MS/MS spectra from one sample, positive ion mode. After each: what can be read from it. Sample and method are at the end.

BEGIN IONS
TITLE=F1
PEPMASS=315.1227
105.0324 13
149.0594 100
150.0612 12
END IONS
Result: [M+H]+ of C18H18O5, probably Diethylene glycol dibenzoate, O=C(OCCOCCOC(=O)c1ccccc1)c1ccccc1. (p = 0.84). RT = 33 s.
Fragment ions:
  105.0324: C7H5O+ benzoyl
  149.0594: C9H9O2+ (*CCOC(=O)c1ccccc1)
Structure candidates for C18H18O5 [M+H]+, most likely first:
  Diethylene glycol dibenzoate, O=C(OCCOCCOC(=O)c1ccccc1)c1ccccc1 (84%)
  not listed (16%)

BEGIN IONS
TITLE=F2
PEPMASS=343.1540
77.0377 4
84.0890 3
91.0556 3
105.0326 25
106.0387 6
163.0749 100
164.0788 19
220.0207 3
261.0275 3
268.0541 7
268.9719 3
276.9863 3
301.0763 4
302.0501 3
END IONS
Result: Tentatively Di(propylene glycol) dibenzoate, CC(COCC(C)OC(=O)c1ccccc1)OC(=O)c1ccccc1 or a related isomer (C20H22O5, [M+H]+). A better scan would help confirm this. (p = 0.67). RT = 37 s.
Fragment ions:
  105.0326: C7H5O+
  163.0749: C10H11O2+
Structure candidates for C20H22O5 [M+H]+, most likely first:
  Di(propylene glycol) dibenzoate, CC(COCC(C)OC(=O)c1ccccc1)OC(=O)c1ccccc1 (42%)
  2-(2-benzoyloxypropoxy)propyl benzoate, CC(COC(=O)c1ccccc1)OCC(C)OC(=O)c1ccccc1 (7%)
  3-(3-benzoyloxypropoxy)propyl benzoate, O=C(OCCCOCCCOC(=O)c1ccccc1)c1ccccc1 (5%)
  not listed (46%)

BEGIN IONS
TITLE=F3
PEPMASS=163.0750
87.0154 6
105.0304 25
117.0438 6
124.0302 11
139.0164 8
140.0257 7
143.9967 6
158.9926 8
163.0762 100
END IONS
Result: Ion formula probably C10H11O2+. A better scan would help confirm this. RT = 38 s

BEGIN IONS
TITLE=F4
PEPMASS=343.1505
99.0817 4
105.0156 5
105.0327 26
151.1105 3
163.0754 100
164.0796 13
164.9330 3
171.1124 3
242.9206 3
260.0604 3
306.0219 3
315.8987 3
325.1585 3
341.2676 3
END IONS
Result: Candidate ion formulas, none certain: C15H23N2O7+, score 0.13. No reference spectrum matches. RT = 39 s

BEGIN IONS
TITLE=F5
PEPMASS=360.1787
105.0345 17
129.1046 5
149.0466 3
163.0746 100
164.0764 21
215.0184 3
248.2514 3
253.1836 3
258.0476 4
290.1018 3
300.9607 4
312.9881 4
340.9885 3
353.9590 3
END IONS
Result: The ion is C20H26NO5+. A better scan would help confirm this. (p = 0.91). RT = 41 s.
Fragment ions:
  105.0345: C7H5O+
  163.0746: C10H11O2+

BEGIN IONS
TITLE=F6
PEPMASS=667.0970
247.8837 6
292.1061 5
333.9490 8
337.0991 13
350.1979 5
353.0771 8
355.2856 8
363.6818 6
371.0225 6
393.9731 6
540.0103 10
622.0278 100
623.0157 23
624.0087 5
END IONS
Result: Ion formula probably C25H20Cl2F7N8O2+. A better scan would help confirm this. RT = 64 s

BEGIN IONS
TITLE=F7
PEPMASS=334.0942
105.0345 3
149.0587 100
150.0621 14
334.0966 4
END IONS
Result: Formula: undetermined. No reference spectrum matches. RT = 83 s

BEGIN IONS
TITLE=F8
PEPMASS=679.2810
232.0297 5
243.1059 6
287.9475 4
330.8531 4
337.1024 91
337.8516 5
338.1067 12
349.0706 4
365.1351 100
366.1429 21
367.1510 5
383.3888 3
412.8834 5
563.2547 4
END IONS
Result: Candidate ion formulas, none certain: C30H47O17+, score 0.46. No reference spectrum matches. RT = 85 s

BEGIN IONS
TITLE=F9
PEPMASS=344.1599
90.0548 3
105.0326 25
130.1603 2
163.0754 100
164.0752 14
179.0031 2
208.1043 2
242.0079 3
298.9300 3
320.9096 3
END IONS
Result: Tentatively Di(propylene glycol) dibenzoate, CC(COCC(C)OC(=O)c1ccccc1)OC(=O)c1ccccc1 or a related isomer (C20H22O5, [M+H]+). What was isolated is the M+1 isotope of that ion. (p = 0.52). RT = 94 s

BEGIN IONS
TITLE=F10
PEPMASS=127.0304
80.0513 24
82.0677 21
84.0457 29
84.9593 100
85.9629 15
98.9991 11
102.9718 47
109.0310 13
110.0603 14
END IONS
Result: Neutral losses: C2H4 to 98.9991. Formula: undetermined. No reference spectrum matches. RT = 104 s

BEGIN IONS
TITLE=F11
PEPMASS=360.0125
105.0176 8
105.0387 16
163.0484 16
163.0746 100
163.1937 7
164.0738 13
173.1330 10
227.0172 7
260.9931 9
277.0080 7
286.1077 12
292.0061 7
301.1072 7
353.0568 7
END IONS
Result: Small ions: 105.0176 C3H5O4+. Formula: undetermined. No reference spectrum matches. RT = 113 s

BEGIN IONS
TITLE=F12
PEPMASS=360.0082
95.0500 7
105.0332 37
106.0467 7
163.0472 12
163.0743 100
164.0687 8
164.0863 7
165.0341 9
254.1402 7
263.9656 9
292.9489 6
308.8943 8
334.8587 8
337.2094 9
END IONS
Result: Small ions: 95.0500 C6H7O+. Candidate ion formulas, none certain: C13H15BrNO6+, score 0.12. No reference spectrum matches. RT = 138 s

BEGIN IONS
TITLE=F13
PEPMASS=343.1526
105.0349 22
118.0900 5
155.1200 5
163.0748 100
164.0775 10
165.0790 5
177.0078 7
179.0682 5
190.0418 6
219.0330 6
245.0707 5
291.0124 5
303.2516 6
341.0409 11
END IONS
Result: Ion formula probably C20H23O5+. Another ion of the same compound would help confirm this. (p = 0.50). RT = 140 s.
Fragment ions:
  163.0748: C10H11O2+

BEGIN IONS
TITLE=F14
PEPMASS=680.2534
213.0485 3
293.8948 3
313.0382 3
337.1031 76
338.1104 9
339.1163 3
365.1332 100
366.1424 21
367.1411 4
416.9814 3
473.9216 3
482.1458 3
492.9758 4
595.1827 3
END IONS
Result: Candidate ion formulas, none certain: C32H42NO15+, score 0.15. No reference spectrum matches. RT = 154 s

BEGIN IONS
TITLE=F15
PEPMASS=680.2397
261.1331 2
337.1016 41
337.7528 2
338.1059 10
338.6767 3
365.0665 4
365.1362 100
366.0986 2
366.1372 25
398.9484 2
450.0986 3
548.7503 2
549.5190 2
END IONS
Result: Candidate ion formulas, none certain: C28H42NO18+, score 0.46. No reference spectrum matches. RT = 171 s

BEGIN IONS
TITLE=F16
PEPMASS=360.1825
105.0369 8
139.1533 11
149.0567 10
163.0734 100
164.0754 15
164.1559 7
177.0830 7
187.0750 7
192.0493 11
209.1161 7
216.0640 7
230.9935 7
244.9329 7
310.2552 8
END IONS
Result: Ion formula probably C20H26NO5+. A better scan would help confirm this. Much of the strong signal is not assigned to this ion. RT = 173 s

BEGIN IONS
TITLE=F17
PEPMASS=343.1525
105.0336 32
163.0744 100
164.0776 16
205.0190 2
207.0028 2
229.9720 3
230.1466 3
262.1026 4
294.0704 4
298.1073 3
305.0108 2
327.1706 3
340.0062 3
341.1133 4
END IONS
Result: [M+H]+ of C20H22O5; best candidate, uncertain: Di(propylene glycol) dibenzoate, CC(COCC(C)OC(=O)c1ccccc1)OC(=O)c1ccccc1. A better scan would help confirm this. (p = 0.54). RT = 178 s.
Fragment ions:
  105.0336: C7H5O+
  163.0744: C10H11O2+
Structure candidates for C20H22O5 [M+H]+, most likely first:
  Di(propylene glycol) dibenzoate, CC(COCC(C)OC(=O)c1ccccc1)OC(=O)c1ccccc1 (54%)
  not listed (46%)

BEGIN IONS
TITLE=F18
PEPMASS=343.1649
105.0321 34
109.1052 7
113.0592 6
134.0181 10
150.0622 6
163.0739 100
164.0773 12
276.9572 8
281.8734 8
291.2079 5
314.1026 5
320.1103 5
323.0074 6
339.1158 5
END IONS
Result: Ion formula probably C19H23N2O4+. A better scan would help confirm this. RT = 205 s

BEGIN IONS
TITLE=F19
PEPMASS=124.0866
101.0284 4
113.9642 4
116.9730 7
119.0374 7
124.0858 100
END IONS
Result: Ion formula probably C6H10N3+. A better scan would help confirm this. RT = 221 s

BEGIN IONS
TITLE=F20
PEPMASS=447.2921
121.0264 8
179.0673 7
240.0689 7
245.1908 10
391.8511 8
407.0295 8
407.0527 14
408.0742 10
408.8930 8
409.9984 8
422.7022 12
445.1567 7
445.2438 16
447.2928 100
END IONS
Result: Ion formula probably C21H44NaO8+. Another ion of the same compound would help confirm this. RT = 232 s

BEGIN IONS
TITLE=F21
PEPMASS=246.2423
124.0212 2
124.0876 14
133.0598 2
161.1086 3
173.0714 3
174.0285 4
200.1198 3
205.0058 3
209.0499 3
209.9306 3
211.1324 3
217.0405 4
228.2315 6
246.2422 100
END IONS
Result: Ion formula probably C14H32NO2+. RT = 236 s

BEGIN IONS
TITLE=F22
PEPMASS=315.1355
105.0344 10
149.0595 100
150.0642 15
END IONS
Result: Ion C17H19N2O4+, likely [M+H]+ of C17H18N2O4; structure open. A better scan would help confirm this. (p = 0.82). RT = 236 s.
Fragment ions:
  105.0344: C7H5O+
  149.0595: C9H9O2+

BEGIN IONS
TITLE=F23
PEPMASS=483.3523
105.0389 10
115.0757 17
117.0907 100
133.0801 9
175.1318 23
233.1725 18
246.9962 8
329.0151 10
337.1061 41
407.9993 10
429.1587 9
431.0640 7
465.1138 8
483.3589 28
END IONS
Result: [M+H]+ of C24H50O9, probably PPG (8), CC(O)COC(C)COC(C)COC(C)COC(C)COC(C)COC(C)COC(C)CO. Likely class: Organooxygen compounds. (p = 0.83). RT = 255 s.
Fragment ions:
  115.0757: C6H11O2+
  117.0907: C6H13O2+
  175.1318: C9H19O3+
Structure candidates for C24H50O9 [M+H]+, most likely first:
  PPG (8), CC(O)COC(C)COC(C)COC(C)COC(C)COC(C)COC(C)COC(C)CO (83%)
  CC(O)COC(C)COC(C)COC(C)COCC(C)OCC(C)OCC(C)OCC(C)O (4%)
  not listed (13%)

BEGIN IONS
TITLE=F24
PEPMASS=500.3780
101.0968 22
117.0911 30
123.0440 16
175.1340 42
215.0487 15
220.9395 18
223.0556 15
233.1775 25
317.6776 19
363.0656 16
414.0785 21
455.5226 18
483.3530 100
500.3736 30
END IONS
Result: The ion is C24H54NO9+. A better scan would help confirm this. RT = 255 s

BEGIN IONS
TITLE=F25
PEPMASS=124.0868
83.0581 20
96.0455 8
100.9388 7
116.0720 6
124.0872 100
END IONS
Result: Ion formula probably C6H10N3+. RT = 268 s

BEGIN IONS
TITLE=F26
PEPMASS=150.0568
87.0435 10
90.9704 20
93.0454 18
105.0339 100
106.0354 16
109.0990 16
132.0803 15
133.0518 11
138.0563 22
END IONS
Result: Small ions: 87.0435 C4H7O2+. Formula: undetermined. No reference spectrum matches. RT = 270 s

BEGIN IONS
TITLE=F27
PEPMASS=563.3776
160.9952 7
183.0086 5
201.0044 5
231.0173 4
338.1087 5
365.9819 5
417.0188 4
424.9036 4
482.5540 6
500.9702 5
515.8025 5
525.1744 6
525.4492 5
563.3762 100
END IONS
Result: The ion is C27H56NaO10+. Another ion of the same compound would help confirm this. RT = 271 s

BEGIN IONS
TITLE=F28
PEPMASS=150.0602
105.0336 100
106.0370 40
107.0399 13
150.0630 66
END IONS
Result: Ion formula probably C7H10NaO2+. What was isolated is the M+1 isotope of that ion. RT = 271 s

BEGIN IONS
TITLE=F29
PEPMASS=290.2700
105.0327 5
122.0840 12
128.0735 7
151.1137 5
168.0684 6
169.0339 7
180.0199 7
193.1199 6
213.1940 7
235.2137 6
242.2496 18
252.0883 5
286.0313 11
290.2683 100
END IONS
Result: Ion formula probably C16H36NO3+. A better scan would help confirm this. RT = 280 s

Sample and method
Acquired on: impact
Study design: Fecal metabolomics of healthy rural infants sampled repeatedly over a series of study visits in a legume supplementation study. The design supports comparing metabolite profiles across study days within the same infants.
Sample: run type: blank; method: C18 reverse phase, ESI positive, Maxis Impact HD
Study: Malawi Legume Study
MassIVE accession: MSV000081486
